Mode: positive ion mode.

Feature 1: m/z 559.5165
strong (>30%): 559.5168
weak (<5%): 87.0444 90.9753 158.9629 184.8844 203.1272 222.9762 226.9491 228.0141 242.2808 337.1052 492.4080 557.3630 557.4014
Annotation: Composition C34H68N2NaO2+; not identified further. This ion alone may not settle the call. Observed at 10.4 min.

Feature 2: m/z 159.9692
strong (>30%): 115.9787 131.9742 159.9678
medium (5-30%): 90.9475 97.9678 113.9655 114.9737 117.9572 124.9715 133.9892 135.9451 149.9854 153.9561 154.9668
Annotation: Reads as inorganic or metal-containing ion. Confidence 0.65. Observed at 11.2 min.

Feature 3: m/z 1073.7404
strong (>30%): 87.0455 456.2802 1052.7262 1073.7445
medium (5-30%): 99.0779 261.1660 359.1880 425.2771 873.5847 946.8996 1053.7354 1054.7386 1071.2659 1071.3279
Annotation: Mass differences fit HF to 1053.7354. Observed at 10.7 min.

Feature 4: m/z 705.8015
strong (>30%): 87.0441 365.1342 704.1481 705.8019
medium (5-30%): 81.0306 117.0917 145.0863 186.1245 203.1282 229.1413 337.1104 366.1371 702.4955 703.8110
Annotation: By mass alone: 145.0863 C7H13O3+, 117.0917 C6H13O2+, 87.0441 C4H7O2+. Observed at 10.4 min.

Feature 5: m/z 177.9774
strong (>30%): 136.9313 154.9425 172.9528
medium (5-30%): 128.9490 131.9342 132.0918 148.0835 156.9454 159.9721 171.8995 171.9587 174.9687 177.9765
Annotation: Reads as inorganic or metal-containing ion. Confidence 0.80. Observed at 11.2 min.

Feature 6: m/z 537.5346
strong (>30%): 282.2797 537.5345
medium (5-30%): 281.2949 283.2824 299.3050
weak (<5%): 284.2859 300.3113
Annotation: Tentatively N-[2-(hexadecanoylamino)ethyl]hexadecanamide, CCCCCCCCCCCCCCCC(=O)NCCNC(=O)CCCCCCCCCCCCCCC or a related isomer (C34H68N2O2, [M+H]+). Class: Fatty Acyls. Confidence 0.68. Observed at 10.5 min.
Chance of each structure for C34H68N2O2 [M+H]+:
- N-[2-(hexadecanoylamino)ethyl]hexadecanamide, CCCCCCCCCCCCCCCC(=O)NCCNC(=O)CCCCCCCCCCCCCCC, p=0.68
- something else, p=0.32
Peaks:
- 281.2949 = C18H37N2+
- 282.2797 = C18H36NO+
- 299.3050 = C18H39N2O+
- 537.5345 = C34H69N2O2+ precursor

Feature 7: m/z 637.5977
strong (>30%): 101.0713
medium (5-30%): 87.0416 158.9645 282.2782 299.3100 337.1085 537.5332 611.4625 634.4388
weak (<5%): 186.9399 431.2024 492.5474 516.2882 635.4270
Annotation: Reads as inorganic or metal-containing ion. A better scan would help confirm this. Confidence 0.72. Observed at 10.5 min.

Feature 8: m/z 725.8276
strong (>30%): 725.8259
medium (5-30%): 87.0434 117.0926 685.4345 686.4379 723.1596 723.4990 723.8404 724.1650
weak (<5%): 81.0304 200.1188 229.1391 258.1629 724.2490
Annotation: By mass alone: 87.0434 C4H7O2+. Observed at 10.8 min.

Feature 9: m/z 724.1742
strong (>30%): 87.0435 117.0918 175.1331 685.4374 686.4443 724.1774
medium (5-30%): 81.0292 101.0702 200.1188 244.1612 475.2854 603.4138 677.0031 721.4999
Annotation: By mass alone: 101.0702 C4H9N2O+, 87.0435 C4H7O2+. Observed at 10.8 min.

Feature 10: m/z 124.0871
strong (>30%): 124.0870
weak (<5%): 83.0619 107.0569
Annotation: Tentative composition C6H10N3+. A better scan would help confirm this. Observed at 11.0 min.

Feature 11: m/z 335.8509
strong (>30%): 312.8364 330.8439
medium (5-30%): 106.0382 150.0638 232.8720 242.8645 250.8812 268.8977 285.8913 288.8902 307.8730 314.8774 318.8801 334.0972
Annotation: Reads as inorganic or metal-containing ion. Confidence 0.65. Observed at 11.3 min.

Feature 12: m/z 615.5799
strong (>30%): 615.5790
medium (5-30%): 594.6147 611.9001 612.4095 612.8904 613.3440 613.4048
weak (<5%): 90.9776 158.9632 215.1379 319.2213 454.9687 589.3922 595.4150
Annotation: Tentative composition C38H76N2NaO2+. This ion alone may not settle the call. Observed at 10.8 min.

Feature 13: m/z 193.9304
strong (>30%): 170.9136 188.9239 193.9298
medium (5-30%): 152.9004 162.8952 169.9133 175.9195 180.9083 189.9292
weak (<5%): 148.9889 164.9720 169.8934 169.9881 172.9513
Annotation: Reads as inorganic or metal-containing ion. Confidence 0.80. Observed at 11.2 min.

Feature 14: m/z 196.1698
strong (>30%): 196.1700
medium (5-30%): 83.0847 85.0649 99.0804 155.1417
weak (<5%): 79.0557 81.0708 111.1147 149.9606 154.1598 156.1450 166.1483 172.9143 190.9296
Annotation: Composition C12H22NO+; not identified further. A better scan would help confirm this. Observed at 11.1 min.

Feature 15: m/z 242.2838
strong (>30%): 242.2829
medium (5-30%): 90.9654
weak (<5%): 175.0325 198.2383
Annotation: Composition C16H36N+; not identified further. Observed at 10.4 min.

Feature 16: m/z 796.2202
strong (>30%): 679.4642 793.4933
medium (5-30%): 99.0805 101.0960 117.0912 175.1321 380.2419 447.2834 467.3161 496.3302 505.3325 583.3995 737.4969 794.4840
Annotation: By mass alone: 117.0912 C6H13O2+, 99.0805 C6H11O+. Observed at 10.3 min.

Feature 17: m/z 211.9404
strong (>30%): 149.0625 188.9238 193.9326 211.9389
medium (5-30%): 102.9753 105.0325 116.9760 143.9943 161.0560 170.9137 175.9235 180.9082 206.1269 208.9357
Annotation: Reads as inorganic or metal-containing ion. Confidence 0.65. Observed at 11.1 min.

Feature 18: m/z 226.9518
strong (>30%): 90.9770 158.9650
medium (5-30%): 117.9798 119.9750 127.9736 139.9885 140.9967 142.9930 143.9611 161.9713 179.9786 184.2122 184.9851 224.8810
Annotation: Reads as inorganic or metal-containing ion. Confidence 0.80. Observed at 11.1 min.

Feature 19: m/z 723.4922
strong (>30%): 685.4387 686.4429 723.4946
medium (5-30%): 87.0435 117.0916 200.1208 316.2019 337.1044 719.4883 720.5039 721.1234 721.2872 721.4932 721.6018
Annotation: By mass alone: 117.0916 C6H13O2+, 87.0435 C4H7O2+. Observed at 10.6 min.

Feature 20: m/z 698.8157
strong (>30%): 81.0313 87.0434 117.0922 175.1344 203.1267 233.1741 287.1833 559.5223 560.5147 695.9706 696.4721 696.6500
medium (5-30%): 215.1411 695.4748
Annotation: By mass alone: 87.0434 C4H7O2+. Observed at 10.5 min.

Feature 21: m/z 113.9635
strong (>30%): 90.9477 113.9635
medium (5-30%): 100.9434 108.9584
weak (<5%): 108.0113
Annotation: Likely iron adduct ion: FeC2H4NO+. Confidence 0.96. Observed at 11.1 min.

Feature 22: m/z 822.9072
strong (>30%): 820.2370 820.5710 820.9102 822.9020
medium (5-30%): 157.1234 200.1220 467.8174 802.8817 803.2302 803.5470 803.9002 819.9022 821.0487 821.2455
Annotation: Unassigned. Observed at 10.7 min.

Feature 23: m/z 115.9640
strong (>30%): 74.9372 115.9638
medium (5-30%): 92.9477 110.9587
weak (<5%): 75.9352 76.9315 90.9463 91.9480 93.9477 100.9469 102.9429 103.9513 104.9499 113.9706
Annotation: Reads as inorganic or metal-containing ion. Confidence 0.80. Observed at 11.1 min.

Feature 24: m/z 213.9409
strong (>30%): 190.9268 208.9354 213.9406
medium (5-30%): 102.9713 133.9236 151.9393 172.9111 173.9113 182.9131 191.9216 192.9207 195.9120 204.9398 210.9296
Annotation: Reads as inorganic or metal-containing ion. Confidence 0.65. Observed at 11.1 min.

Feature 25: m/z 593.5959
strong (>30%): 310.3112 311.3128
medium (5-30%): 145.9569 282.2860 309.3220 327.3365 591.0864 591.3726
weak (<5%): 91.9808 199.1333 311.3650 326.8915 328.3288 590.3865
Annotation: Tentatively CCCCCCCCCCCCCCCCCC(=O)NCCNC(=O)CCCCCCCCCCCCCCCCC or a related isomer (C38H76N2O2, [M+H]+). A better scan would help confirm this. Confidence 0.66. Observed at 10.8 min.
Chance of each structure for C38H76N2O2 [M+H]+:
- CCCCCCCCCCCCCCCCCC(=O)NCCNC(=O)CCCCCCCCCCCCCCCCC, p=0.66
- CC(C)CCCCCCCCCCCCCCC(=O)NCCNC(=O)CCCCCCCCCCCCCCC(C)C, p=0.06
- something else, p=0.28
Peaks:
- 310.3112 = C20H40NO+
- 327.3365 = C20H43N2O+

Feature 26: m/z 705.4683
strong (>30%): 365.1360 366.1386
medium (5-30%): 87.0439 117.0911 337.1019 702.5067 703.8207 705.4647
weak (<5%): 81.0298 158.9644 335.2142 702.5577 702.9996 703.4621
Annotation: By mass alone: 117.0911 C6H13O2+, 87.0439 C4H7O2+. Observed at 10.4 min.

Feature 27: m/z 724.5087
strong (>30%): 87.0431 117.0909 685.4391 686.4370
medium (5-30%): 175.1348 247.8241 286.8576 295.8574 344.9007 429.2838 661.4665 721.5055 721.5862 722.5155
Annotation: By mass alone: 117.0909 C6H13O2+, 87.0431 C4H7O2+. Observed at 10.8 min.

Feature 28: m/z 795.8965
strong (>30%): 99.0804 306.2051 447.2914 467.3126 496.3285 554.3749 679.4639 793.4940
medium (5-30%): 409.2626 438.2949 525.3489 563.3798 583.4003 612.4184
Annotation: Not annotated. Observed at 10.3 min.

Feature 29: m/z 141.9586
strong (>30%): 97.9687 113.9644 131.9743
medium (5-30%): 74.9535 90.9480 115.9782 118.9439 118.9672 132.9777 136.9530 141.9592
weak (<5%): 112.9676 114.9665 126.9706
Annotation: Reads as inorganic or metal-containing ion. Confidence 0.80. Observed at 11.1 min.

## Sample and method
MS platform: maXis
Run type: blank
Title: Danone fermentation study
Tags: fecal, fermentation, fermented foods
Accession: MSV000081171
